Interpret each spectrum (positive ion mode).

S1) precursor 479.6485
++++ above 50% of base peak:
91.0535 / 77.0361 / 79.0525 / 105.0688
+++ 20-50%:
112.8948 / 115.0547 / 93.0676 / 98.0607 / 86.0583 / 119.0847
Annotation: Low-mass fragments fit 115.0547 C9H7+. It comes off at 3.9 min.

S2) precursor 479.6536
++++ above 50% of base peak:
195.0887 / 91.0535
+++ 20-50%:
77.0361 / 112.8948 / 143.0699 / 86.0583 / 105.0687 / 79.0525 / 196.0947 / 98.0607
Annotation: Low-mass fragments fit 143.0699 C7H11O3+. It comes off at 4.1 min.

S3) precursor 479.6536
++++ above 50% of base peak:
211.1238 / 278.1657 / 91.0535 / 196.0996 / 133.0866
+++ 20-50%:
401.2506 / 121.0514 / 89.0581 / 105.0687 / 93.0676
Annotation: Low-mass fragments fit 121.0514 C5H5N4+. It comes off at 4.1 min.

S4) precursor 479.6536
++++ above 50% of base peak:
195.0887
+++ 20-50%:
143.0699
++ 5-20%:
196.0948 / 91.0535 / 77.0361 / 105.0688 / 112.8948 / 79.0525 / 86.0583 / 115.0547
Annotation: Low-mass fragments fit 143.0699 C7H11O3+, 115.0547 C9H7+. It comes off at 4.0 min.

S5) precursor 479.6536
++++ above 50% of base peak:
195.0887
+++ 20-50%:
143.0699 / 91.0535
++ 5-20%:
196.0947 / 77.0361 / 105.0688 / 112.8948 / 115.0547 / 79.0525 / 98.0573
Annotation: Low-mass fragments fit 143.0699 C7H11O3+, 115.0547 C9H7+. It comes off at 4.0 min.

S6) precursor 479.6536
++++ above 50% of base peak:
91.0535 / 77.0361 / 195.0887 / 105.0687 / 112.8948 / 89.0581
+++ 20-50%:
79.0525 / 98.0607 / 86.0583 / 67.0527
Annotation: No annotation. It comes off at 4.1 min.

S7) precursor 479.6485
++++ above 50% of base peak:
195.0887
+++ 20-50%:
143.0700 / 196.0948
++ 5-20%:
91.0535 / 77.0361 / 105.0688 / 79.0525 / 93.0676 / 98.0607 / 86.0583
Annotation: Low-mass fragments fit 143.0700 C7H11O3+. It comes off at 3.9 min.

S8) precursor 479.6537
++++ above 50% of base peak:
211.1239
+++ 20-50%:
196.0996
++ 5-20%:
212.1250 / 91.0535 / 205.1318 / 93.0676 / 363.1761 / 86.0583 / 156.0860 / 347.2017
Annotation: Unassigned. It comes off at 3.9 min.

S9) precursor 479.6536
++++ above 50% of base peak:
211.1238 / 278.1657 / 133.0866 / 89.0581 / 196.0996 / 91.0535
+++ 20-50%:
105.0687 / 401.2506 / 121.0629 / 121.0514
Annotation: Low-mass fragments fit 121.0514 C5H5N4+. It comes off at 4.1 min.

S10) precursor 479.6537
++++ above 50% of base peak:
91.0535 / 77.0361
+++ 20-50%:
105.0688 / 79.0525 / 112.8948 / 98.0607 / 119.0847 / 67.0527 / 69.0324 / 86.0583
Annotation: No annotation. It comes off at 3.9 min.

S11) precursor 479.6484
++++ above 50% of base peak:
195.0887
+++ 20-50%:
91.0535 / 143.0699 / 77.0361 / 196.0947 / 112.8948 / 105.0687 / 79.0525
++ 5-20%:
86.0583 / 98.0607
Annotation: Low-mass fragments fit 143.0699 C7H11O3+. It comes off at 4.0 min.

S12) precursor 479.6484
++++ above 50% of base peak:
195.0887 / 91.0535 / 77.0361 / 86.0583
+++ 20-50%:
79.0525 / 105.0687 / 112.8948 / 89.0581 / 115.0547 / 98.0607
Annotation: Low-mass fragments fit 115.0547 C9H7+. It comes off at 4.1 min.

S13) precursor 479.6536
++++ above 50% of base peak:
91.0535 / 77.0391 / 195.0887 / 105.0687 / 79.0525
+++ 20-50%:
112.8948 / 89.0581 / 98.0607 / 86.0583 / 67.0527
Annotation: Low-mass fragments fit 77.0391 C6H5+. It comes off at 4.1 min.

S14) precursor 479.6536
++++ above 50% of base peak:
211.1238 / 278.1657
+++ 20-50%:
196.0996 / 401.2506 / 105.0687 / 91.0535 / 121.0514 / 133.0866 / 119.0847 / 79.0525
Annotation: Low-mass fragments fit 121.0514 C5H5N4+. It comes off at 4.1 min.

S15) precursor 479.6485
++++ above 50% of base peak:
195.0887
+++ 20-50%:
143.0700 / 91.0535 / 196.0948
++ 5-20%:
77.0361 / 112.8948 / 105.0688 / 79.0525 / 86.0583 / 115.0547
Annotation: Low-mass fragments fit 143.0700 C7H11O3+, 115.0547 C9H7+. It comes off at 3.9 min.

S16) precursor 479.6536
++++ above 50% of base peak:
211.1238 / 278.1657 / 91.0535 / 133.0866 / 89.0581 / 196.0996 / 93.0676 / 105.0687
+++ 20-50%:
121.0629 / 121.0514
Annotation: Low-mass fragments fit 121.0514 C5H5N4+. It comes off at 4.1 min.

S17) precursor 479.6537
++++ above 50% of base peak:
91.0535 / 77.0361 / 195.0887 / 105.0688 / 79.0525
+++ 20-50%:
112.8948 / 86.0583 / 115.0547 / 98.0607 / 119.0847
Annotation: Low-mass fragments fit 115.0547 C9H7+. It comes off at 3.9 min.

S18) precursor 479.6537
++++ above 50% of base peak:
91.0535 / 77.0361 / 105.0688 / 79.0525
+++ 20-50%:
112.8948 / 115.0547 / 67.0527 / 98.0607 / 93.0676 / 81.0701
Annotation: Low-mass fragments fit 115.0547 C9H7+, 81.0701 C6H9+. It comes off at 3.9 min.

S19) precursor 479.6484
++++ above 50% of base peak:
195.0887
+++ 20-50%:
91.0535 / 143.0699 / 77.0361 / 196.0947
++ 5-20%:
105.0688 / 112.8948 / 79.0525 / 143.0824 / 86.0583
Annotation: Low-mass fragments fit 143.0699 C7H11O3+. It comes off at 4.0 min.

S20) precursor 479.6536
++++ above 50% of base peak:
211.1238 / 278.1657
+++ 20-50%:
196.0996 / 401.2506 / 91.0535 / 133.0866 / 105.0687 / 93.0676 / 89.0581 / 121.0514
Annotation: Low-mass fragments fit 121.0514 C5H5N4+. It comes off at 4.1 min.

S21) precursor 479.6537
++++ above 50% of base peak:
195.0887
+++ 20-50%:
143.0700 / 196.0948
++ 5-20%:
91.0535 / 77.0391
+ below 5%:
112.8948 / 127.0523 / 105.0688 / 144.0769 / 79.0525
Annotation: Low-mass fragments fit 143.0700 C7H11O3+, 77.0391 C6H5+. It comes off at 4.0 min.

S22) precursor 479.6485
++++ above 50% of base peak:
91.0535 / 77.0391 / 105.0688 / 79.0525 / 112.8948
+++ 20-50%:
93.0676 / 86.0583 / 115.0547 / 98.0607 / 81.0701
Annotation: Low-mass fragments fit 115.0547 C9H7+, 81.0701 C6H9+, 77.0391 C6H5+. It comes off at 3.9 min.

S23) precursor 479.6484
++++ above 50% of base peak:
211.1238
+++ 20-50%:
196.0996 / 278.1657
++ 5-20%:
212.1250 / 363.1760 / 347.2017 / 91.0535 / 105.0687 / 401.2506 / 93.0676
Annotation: No annotation. It comes off at 4.0 min.

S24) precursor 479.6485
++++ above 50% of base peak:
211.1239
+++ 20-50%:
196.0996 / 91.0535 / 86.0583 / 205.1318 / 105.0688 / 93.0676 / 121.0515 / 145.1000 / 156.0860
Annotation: No annotation. It comes off at 3.9 min.

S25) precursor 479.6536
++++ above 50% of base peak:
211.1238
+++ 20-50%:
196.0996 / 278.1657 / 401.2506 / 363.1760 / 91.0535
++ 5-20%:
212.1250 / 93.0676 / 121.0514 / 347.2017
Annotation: Low-mass fragments fit 121.0514 C5H5N4+. It comes off at 4.1 min.

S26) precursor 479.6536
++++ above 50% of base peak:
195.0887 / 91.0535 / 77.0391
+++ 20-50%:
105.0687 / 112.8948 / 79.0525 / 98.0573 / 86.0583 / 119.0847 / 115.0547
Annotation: Low-mass fragments fit 115.0547 C9H7+, 77.0391 C6H5+. It comes off at 4.1 min.

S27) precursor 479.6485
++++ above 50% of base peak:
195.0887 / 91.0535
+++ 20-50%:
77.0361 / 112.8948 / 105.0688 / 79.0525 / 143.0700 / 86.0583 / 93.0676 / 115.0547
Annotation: Low-mass fragments fit 143.0700 C7H11O3+, 115.0547 C9H7+. It comes off at 3.9 min.

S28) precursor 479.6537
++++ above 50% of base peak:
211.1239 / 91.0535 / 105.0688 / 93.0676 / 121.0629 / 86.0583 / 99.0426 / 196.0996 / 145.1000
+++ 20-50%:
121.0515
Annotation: No annotation. It comes off at 3.9 min.

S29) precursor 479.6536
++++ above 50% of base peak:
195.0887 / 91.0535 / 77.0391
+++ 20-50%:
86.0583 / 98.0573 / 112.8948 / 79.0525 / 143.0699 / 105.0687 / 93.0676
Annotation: Low-mass fragments fit 143.0699 C7H11O3+, 77.0391 C6H5+. It comes off at 4.1 min.

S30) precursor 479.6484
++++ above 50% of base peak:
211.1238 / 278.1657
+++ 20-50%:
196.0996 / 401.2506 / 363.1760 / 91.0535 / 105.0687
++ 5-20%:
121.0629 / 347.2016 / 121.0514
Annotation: Low-mass fragments fit 121.0514 C5H5N4+. It comes off at 4.1 min.

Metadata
Organism listed for the study: Water
Preparation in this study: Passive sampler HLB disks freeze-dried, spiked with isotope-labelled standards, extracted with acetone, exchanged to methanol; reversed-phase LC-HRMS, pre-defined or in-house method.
Method: in-house method, reversed-phase LC-HRMS
Material: drinking water passive sampler extract
MassIVE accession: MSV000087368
